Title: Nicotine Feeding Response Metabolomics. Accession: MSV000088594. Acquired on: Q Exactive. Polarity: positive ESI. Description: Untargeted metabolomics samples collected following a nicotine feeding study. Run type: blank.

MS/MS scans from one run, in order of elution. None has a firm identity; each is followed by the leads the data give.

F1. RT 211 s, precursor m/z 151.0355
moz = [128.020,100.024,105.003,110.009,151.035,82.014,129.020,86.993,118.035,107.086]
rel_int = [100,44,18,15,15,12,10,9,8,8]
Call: Reads as magnesium adduct ion (MgC5H7N2O2+). (p = 0.79)

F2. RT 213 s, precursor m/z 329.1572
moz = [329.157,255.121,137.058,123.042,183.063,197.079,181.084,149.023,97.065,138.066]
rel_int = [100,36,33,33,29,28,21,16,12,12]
label = ["C14H26NaO7+ (precursor)","C11H20NaO5+ loss of C3H6O2","C6H10NaO2+ loss of C8H16O5","C5H8NaO2+","C7H12NaO4+ loss of C7H14O3","C8H14NaO4+ loss of C6H12O3","C8H14NaO3+ loss of C6H12O4","C8H5O3+ loss of C6H21NaO4","C6H9O+",""]
Call: C14H26NaO7+; most likely C14H26O7 as [M+Na]+. No structure assigned. (p = 0.78)

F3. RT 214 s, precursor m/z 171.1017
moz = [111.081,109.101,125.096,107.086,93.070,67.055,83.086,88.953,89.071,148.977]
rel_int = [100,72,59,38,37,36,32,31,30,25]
label = ["C7H11O+ loss of C2H4O2","C8H13+ loss of CH2O3","C8H13O+ loss of CH2O2","C8H11+ loss of CH2O2 + H2O","C7H9+ loss of C2H6O3","C5H7+ loss of C4H8O3","C6H11+ loss of C3H4O3","","",""]
Call: C9H15O3+; most likely C9H14O3 as [M+H]+. No structure assigned. (p = 0.90)

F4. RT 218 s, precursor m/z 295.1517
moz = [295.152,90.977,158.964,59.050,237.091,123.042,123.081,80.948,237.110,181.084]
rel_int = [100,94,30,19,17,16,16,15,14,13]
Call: Ion formula probably C14H24NaO5+. Another ion of the same compound would help confirm this.

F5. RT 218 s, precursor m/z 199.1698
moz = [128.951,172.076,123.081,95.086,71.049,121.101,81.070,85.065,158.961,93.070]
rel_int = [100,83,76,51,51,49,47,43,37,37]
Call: Ion formula C12H23O2+; adduct and structure open. This scan alone may not settle the call. Much of the strong signal is not assigned to this ion.

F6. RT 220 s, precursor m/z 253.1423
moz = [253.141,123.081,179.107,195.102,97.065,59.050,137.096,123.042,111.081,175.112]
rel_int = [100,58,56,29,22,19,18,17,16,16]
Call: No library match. No confident formula. Fragments with one fitting formula: 137.096 C9H13O+, 111.081 C7H11O+, 97.065 C6H9O+, 59.050 C3H7O+.

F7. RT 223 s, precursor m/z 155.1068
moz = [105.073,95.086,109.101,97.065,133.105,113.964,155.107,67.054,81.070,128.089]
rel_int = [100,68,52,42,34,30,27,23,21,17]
label = ["","C7H11+ loss of C2H4O2","C8H13+ loss of CH2O2","C6H9O+ loss of C3H6O","","","C9H15O2+ (precursor)","C5H7+ loss of C4H8O2","C6H9+ loss of C3H6O2",""]
Call: C9H15O2+; most likely C9H14O2 as [M+H]+. No structure assigned. (p = 0.97)

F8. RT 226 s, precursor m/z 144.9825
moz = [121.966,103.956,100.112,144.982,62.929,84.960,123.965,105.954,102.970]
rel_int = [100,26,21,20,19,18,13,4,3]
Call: Reads as inorganic or metal-containing ion. (p = 0.80)

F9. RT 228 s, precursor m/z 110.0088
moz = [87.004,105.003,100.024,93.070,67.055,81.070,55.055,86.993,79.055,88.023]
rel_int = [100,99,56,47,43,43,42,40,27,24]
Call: Reads as magnesium adduct ion (MgC3H4NO2+). This scan alone may not settle the call. (p = 0.87)

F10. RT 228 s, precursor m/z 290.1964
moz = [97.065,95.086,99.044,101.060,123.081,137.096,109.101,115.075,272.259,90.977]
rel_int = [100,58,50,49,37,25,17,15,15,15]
label = ["C6H9O+ loss of C8H19NO4","C7H11+ loss of C7H17NO5","C5H7O2+ loss of C9H21NO3","C5H9O2+ loss of C9H19NO3","","C9H13O+ loss of C5H15NO4","C8H13+ loss of C6H15NO5","C6H11O2+ loss of C8H17NO3","",""]
Call: C14H28NO5+; most likely C14H24O5 as [M+NH4]+. No structure assigned. This scan alone may not settle the call. (p = 0.84)

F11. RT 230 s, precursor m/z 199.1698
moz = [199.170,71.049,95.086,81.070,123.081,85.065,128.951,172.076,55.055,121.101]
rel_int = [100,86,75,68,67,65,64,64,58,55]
label = ["C12H23O2+ (precursor)","C4H7O+ loss of C8H16O","C7H11+ loss of C5H12O2","C6H9+ loss of C6H14O2","","C5H9O+ loss of C7H14O","","","C4H7+ loss of C8H16O2","C9H13+ loss of C3H10O2"]
Call: C12H23O2+; most likely C12H22O2 as [M+H]+. No structure assigned. (p = 0.72)

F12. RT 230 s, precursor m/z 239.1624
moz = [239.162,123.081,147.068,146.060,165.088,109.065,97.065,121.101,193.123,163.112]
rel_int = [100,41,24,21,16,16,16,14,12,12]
label = ["C12H24NaO3+ (precursor)","","","","C8H14NaO2+ loss of C4H10O","C7H9O+ loss of C5H15NaO2","C6H9O+ loss of C6H15NaO2","C9H13+ loss of C3H11NaO3","",""]
Call: C12H24NaO3+; most likely C12H24O3 as [M+Na]+. No structure assigned. Another ion of the same compound would help confirm this. (p = 0.82)

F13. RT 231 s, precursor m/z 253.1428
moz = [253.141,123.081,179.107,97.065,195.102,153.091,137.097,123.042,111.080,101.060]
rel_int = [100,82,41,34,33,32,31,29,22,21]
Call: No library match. Candidate ion formulas, none certain: C14H21O4+ 0.79. The first would be C14H20O4 as [M+H]+. Under C14H21O4+: fragments: 195.102 C11H15O3+, 179.107 C11H15O2+, 153.091 C9H13O2+, 137.097 C9H13O+, 111.080 C7H11O+, 101.060 C5H9O2+, 97.065 C6H9O+.

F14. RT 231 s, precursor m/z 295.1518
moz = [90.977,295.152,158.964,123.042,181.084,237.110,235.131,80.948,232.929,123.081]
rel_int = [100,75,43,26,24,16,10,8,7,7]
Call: Ion formula C14H24NaO5+; adduct and structure open. Another ion of the same compound would help confirm this.

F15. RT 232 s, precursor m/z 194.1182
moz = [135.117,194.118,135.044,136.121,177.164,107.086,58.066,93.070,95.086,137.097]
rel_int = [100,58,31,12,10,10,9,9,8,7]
label = ["C10H15+ loss of CHNO2","C11H16NO2+ (precursor)","C8H7O2+ loss of C3H9N","","","C8H11+ loss of C3H5NO2","C3H8N+ loss of C8H8O2","C7H9+ loss of C4H7NO2","C7H11+ loss of C4H5NO2","C9H13O+ loss of C2H3NO"]
Call: Ion formula probably C11H16NO2+. (p = 0.80)

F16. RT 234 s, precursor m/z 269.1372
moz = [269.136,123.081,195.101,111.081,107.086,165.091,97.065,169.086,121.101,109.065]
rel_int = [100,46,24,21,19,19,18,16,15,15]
label = ["C12H22NaO5+ (precursor)","","C11H15O3+ loss of CH7NaO2","C7H11O+ loss of C5H11NaO4","C8H11+ loss of C4H11NaO5","C10H13O2+ loss of C2H9NaO3","C6H9O+ loss of C6H13NaO4","C9H13O3+ loss of C3H9NaO2","C9H13+ loss of C3H9NaO5","C7H9O+ loss of C5H13NaO4"]
Call: Ion formula probably C12H22NaO5+. This scan alone may not settle the call. (p = 0.55)

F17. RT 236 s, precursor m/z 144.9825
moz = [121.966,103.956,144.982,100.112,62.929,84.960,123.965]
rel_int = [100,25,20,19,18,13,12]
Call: Reads as inorganic or metal-containing ion. (p = 0.80)

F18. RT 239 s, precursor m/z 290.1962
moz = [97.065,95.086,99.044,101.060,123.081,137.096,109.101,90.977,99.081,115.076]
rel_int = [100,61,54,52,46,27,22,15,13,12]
label = ["C6H9O+ loss of C8H19NO4","C7H11+ loss of C7H17NO5","C5H7O2+ loss of C9H21NO3","C5H9O2+ loss of C9H19NO3","","C9H13O+ loss of C5H15NO4","C8H13+ loss of C6H15NO5","","C6H11O+ loss of C8H17NO4","C6H11O2+ loss of C8H17NO3"]
Call: C14H28NO5+; most likely C14H24O5 as [M+NH4]+. No structure assigned. This scan alone may not settle the call. (p = 0.87)

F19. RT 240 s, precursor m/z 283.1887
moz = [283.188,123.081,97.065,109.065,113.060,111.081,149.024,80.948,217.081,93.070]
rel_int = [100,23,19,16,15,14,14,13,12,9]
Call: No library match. No confident formula. Fragments with one fitting formula: 113.060 C6H9O2+, 111.081 C7H11O+, 109.065 C7H9O+, 97.065 C6H9O+, 93.070 C7H9+.

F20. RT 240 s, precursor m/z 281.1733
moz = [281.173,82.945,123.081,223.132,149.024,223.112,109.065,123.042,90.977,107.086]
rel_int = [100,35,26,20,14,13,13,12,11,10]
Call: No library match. No confident formula. Fragments with one fitting formula: 109.065 C7H9O+, 107.086 C8H11+.

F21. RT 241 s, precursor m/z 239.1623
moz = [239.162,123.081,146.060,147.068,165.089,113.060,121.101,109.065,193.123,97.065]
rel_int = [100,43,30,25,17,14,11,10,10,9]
label = ["C12H24NaO3+ (precursor)","","","","C8H14NaO2+ loss of C4H10O","C6H9O2+ loss of C6H15NaO","C9H13+ loss of C3H11NaO3","C7H9O+ loss of C5H15NaO2","","C6H9O+ loss of C6H15NaO2"]
Call: Ion formula probably C12H24NaO3+. Another ion of the same compound would help confirm this. (p = 0.70)

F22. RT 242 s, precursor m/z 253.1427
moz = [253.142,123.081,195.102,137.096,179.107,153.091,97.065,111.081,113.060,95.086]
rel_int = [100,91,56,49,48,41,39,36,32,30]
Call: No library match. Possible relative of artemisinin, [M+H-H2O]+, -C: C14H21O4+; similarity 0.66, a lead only. Candidate ion formulas, none certain: C14H21O4+ 0.82. The first would be C14H20O4 as [M+H]+. Under C14H21O4+: peaks explained: 195.102 C11H15O3+, 179.107 C11H15O2+, 153.091 C9H13O2+, 137.096 C9H13O+, 113.060 C6H9O2+, 111.081 C7H11O+, 97.065 C6H9O+, 95.086 C7H11+.

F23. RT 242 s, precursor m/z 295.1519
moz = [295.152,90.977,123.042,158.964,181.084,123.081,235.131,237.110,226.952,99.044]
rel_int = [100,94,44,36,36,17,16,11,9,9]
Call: Ion formula probably C14H24NaO5+. Another ion of the same compound would help confirm this.

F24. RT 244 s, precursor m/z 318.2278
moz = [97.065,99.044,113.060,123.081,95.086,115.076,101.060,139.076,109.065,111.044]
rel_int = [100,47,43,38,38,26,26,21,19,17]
label = ["C6H9O+","C5H7O2+","C6H9O2+","","C7H11+","C6H11O2+","C5H9O2+","C8H11O2+ loss of C8H21NO3","C7H9O+","C6H7O2+"]
Call: Ion formula probably C16H32NO5+. The call may need more than this one scan. (p = 0.66)

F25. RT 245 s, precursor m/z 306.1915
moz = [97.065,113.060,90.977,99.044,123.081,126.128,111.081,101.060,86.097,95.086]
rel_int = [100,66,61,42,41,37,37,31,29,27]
label = ["C6H9O+","C6H9O2+ loss of C8H19NO4","","C5H7O2+","","C8H16N+ loss of C6H12O6","C7H11O+ loss of C7H17NO5","C5H9O2+","C5H12N+","C7H11+"]
Call: Ion formula probably C14H28NO6+. (p = 0.81)

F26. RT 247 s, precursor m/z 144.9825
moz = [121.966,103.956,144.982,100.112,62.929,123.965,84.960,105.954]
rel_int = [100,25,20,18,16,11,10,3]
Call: Reads as inorganic or metal-containing ion. (p = 0.80)

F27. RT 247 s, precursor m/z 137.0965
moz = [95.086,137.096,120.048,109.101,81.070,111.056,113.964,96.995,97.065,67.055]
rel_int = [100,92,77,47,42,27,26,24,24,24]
label = ["C7H11+ loss of C2H2O","C9H13O+ (precursor)","","C8H13+ loss of CO","C6H9+ loss of C3H4O","","","","C6H9O+ loss of C3H4","C5H7+ loss of C4H6O"]
Call: C9H13O+; most likely C9H12O as [M+H]+. No structure assigned. (p = 0.76).
Chance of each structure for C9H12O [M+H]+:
  1-Phenyl-1-propanol, CCC(O)c1ccccc1 (17%)
  2-Phenyl-2-propanol, CC(C)(O)c1ccccc1 (4%)
  CC(CO)c1ccccc1 (3%)
  1-phenylpropan-2-ol, CC(O)Cc1ccccc1 (3%)
  not listed (73%)

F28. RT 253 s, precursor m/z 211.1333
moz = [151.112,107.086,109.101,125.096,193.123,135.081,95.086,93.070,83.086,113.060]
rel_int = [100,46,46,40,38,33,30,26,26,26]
label = ["C10H15O+ loss of C2H4O2","C8H11+ loss of C4H8O3","C8H13+ loss of C4H6O3","C8H13O+ loss of C4H6O2","C12H17O2+ loss of H2O","C9H11O+ loss of C3H8O2","C7H11+ loss of C5H8O3","C7H9+ loss of C5H10O3","C6H11+ loss of C6H8O3","C6H9O2+ loss of C6H10O"]
Call: C12H19O3+; most likely C12H18O3 as [M+H]+. No structure assigned. (p = 0.72)

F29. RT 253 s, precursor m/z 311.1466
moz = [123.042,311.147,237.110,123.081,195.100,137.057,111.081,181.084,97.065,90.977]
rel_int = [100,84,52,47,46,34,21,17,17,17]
label = ["C5H8NaO2+ loss of C9H16O4","C14H24NaO6+ (precursor)","C11H18NaO4+ loss of C3H6O2","","C9H16NaO3+ loss of C5H8O3","C6H10NaO2+ loss of C8H14O4","C7H11O+","C8H14NaO3+ loss of C6H10O3","C6H9O+",""]
Call: Ion formula probably C14H24NaO6+. (p = 0.59)

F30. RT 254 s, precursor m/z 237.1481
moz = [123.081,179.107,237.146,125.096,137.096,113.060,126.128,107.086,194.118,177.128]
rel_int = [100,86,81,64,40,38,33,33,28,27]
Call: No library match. No confident formula. Losses from the precursor: C2H4O2 to 177.128. Fragments with one fitting formula: 137.096 C9H13O+, 126.128 C8H16N+, 125.096 C8H13O+, 113.060 C6H9O2+, 107.086 C8H11+.

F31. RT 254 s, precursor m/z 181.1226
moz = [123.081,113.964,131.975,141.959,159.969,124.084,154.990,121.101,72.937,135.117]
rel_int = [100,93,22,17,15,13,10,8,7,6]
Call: Ion formula probably C11H17O2+. Another ion of the same compound would help confirm this. Much of the strong signal is not assigned to this ion.

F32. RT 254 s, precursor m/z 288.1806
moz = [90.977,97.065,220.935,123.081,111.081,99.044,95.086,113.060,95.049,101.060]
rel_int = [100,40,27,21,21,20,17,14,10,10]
label = ["","C6H9O+ loss of C8H17NO4","","","C7H11O+ loss of C7H15NO4","C5H7O2+ loss of C9H19NO3","C7H11+ loss of C7H15NO5","C6H9O2+ loss of C8H17NO3","C6H7O+ loss of C8H19NO4","C5H9O2+ loss of C9H17NO3"]
Call: Ion formula C14H26NO5+; adduct and structure open. Another ion of the same compound would help confirm this. (p = 0.96)

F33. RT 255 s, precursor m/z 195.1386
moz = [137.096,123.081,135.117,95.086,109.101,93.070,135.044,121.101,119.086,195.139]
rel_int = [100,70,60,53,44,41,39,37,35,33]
label = ["C9H13O+ loss of C3H6O","","C10H15+ loss of C2H4O2","C7H11+ loss of C5H8O2","C8H13+ loss of C4H6O2","C7H9+ loss of C5H10O2","","C9H13+ loss of C3H6O2","C9H11+ loss of C3H8O2","C12H19O2+ (precursor)"]
Call: C12H19O2+; most likely C12H18O2 as [M+H]+. No structure assigned. (p = 0.81)

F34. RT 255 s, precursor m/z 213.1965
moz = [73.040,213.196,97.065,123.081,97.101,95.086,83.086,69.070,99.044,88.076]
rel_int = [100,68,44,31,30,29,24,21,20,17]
label = ["C2H5N2O+ loss of C10H20","C12H25N2O+ (precursor)","C6H9O+ loss of C6H16N2","","C7H13+ loss of C5H12N2O","C7H11+ loss of C5H14N2O","C6H11+ loss of C6H14N2O","C5H9+ loss of C7H16N2O","","C4H10NO+ loss of C8H15N"]
Call: Ion formula probably C12H25N2O+. (p = 0.63).
Chance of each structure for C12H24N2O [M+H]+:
  C=CCCCCCCCCCNC(N)=O (in silico) (11%)
  4-ethyl-4-(3-methylpentyl)-1,3-diazinan-2-one, CCC(C)CCC1(CC)CCNC(=O)N1 (3%)
  not listed (86%)
